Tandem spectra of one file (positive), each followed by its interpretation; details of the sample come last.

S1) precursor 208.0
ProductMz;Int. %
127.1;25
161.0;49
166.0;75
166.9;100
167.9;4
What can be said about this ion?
Likely inorganic or metal-containing ion. A better scan would help confirm this. Confidence 0.78. It comes off at 998 s.

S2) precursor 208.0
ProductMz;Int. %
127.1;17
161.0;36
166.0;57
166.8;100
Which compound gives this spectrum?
Likely inorganic or metal-containing ion. A better scan would help confirm this. Confidence 0.78. It comes off at 1002 s.

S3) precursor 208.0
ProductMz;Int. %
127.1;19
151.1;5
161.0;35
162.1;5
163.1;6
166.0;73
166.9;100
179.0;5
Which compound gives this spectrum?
Likely inorganic or metal-containing ion. A better scan would help confirm this. Confidence 0.78. It comes off at 1005 s.

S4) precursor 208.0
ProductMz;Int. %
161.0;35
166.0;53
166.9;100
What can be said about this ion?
Likely inorganic or metal-containing ion. A better scan would help confirm this. Confidence 0.75. It comes off at 1009 s.

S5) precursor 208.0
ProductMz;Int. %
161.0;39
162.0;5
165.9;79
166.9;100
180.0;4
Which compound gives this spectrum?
Likely inorganic or metal-containing ion. A better scan would help confirm this. Confidence 0.78. It comes off at 1014 s.

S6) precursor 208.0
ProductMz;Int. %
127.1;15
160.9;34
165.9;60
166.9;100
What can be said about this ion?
Likely inorganic or metal-containing ion. Confidence 0.65. It comes off at 1004 s.

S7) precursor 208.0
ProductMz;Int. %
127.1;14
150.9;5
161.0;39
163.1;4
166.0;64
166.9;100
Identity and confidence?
Likely inorganic or metal-containing ion. A better scan would help confirm this. Confidence 0.78. It comes off at 1007 s.

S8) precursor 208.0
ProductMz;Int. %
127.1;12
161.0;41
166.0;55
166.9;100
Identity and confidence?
Likely inorganic or metal-containing ion. A better scan would help confirm this. Confidence 0.78. It comes off at 1012 s.

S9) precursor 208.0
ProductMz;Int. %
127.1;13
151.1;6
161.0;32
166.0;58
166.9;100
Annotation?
Likely inorganic or metal-containing ion. A better scan would help confirm this. Confidence 0.78. It comes off at 999 s.

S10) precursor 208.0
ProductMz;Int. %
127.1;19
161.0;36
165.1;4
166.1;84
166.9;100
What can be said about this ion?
Likely inorganic or metal-containing ion. A better scan would help confirm this. Confidence 0.73. It comes off at 1011 s.

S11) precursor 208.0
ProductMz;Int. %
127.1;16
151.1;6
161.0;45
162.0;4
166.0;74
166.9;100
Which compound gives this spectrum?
Likely inorganic or metal-containing ion. A better scan would help confirm this. Confidence 0.78. It comes off at 1003 s.

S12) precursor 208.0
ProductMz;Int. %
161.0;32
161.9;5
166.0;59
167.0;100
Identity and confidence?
Likely inorganic or metal-containing ion. A better scan would help confirm this. Confidence 0.78. It comes off at 1000 s.

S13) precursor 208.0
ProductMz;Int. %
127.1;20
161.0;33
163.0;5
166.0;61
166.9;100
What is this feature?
Likely inorganic or metal-containing ion. A better scan would help confirm this. Confidence 0.78. It comes off at 997 s.

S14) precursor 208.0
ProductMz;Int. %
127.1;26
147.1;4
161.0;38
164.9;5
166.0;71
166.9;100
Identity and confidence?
Likely inorganic or metal-containing ion. A better scan would help confirm this. Confidence 0.78. It comes off at 1006 s.

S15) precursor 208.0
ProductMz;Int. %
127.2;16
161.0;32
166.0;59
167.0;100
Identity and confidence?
Likely inorganic or metal-containing ion. A better scan would help confirm this. Confidence 0.78. It comes off at 1013 s.

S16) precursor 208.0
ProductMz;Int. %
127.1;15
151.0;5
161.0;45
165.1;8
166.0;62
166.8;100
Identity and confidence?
Likely inorganic or metal-containing ion. Confidence 0.80. It comes off at 1010 s.

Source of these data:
Source: Thalassiosira pseudonana
Instrument: Thermo Scientific LTQ FT Ultra
Preparation in this study: Extracts reconstituted in 90:10 water:acetonitrile; reverse-phase Synergi Fusion-RP column; LTQ FT Ultra, ESI positive, m/z 100-1000.
Sample metadata: extract: 90:10 water:acetonitrile; method: reverse phase LC, LTQ FT Ultra, ESI positive
Dataset: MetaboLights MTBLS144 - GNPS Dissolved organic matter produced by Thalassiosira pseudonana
Keywords: Thalassiosira pseudonana
